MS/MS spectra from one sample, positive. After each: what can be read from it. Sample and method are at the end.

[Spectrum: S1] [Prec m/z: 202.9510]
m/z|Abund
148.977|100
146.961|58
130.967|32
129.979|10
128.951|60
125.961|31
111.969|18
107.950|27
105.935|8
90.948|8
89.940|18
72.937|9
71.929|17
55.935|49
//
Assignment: Reads as inorganic or metal-containing ion. RT = 24.7 min

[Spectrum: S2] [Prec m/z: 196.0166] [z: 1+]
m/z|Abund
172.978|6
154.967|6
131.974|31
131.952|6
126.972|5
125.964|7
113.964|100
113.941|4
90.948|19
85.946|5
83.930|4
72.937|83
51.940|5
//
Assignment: Reads as inorganic or metal-containing ion. RT = 25.0 min

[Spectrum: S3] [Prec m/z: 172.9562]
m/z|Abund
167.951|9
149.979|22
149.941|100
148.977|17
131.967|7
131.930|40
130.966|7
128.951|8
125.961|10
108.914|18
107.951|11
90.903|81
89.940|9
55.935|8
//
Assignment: Reads as inorganic or metal-containing ion. RT = 24.8 min

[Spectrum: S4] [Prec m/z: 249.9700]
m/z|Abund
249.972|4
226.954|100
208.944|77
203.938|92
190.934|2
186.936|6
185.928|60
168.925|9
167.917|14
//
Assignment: Reads as inorganic or metal-containing ion. RT = 24.9 min

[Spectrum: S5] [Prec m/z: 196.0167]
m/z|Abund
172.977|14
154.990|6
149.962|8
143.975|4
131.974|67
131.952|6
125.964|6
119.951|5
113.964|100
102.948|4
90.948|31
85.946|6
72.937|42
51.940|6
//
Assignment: Reads as inorganic or metal-containing ion. RT = 24.8 min

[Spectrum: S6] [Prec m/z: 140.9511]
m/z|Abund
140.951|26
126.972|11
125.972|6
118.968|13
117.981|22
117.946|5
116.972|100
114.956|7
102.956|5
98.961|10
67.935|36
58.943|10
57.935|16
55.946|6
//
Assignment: Reads as inorganic or metal-containing ion. RT = 23.2 min

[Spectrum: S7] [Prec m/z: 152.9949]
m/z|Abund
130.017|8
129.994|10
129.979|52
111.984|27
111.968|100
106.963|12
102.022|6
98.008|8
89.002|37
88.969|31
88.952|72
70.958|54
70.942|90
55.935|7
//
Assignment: Reads as inorganic or metal-containing ion. RT = 24.8 min

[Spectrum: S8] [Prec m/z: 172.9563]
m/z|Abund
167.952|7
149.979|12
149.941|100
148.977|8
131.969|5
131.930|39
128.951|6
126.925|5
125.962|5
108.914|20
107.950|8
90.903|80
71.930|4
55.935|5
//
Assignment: Reads as inorganic or metal-containing ion. RT = 24.6 min

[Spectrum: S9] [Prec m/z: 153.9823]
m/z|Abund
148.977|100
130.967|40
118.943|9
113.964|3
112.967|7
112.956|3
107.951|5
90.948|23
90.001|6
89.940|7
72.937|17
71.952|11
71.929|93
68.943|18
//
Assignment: Reads as inorganic or metal-containing ion. RT = 24.9 min

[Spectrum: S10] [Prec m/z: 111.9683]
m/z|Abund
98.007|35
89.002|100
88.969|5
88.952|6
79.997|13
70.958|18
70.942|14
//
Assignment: Reads as inorganic or metal-containing ion. A better scan would help confirm this. RT = 24.9 min

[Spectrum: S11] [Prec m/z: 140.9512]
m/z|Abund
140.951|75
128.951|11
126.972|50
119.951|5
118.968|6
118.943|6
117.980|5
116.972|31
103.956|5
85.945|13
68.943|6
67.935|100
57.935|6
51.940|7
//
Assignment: Reads as inorganic or metal-containing ion. RT = 24.8 min

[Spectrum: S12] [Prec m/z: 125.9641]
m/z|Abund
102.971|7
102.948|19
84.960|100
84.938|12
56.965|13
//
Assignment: Reads as inorganic or metal-containing ion. RT = 24.8 min

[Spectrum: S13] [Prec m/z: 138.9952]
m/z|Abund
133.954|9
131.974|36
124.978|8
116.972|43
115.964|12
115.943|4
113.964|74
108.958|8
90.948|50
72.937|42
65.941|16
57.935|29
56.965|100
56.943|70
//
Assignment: Reads as inorganic or metal-containing ion. RT = 24.9 min

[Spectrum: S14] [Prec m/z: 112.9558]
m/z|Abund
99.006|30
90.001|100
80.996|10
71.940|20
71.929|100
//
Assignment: Reads as inorganic or metal-containing ion. A better scan would help confirm this. RT = 24.8 min

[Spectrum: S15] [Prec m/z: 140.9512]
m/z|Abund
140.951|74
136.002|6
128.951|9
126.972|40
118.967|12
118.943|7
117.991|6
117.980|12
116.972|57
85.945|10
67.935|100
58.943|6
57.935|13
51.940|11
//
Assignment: Reads as inorganic or metal-containing ion. RT = 24.6 min

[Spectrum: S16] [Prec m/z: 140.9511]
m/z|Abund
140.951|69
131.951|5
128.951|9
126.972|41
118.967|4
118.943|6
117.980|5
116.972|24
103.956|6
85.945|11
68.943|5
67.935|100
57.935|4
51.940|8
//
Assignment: Reads as inorganic or metal-containing ion. RT = 25.0 min

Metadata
Organism or sample type: Camellia sinensis with Eurotium cristatum
Time: day 2
Medium: 15% initial moisture
Setting: 27 C fermentation temperature
Study: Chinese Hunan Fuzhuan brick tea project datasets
